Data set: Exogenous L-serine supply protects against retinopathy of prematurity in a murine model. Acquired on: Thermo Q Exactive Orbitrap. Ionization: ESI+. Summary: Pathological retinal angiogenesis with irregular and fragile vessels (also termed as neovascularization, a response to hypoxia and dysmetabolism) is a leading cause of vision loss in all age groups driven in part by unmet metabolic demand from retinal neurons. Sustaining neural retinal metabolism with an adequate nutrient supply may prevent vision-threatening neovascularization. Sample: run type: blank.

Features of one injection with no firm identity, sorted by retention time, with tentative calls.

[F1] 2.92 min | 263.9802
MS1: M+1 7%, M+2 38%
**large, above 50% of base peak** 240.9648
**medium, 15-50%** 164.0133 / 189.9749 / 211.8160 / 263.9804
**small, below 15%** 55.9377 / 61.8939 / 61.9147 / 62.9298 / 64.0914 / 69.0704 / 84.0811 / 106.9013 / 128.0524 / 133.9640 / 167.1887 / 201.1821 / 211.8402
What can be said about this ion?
No annotation.

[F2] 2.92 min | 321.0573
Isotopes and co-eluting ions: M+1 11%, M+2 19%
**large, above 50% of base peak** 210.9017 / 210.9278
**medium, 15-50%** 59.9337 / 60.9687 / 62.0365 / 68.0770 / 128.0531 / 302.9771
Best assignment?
Reads as inorganic or metal-containing ion. Estimated probability 0.65.

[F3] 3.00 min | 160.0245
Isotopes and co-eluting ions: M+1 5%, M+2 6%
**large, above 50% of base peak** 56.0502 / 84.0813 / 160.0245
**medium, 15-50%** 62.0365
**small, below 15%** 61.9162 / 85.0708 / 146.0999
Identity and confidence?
Ranked ion formulas (unconfirmed): C6H10NS2+ 0.61. If right, neutral C6H9NS2, [M+H]+. If C6H10NS2+: fragments: 84.0813 C5H10N+, 56.0502 C3H6N+.
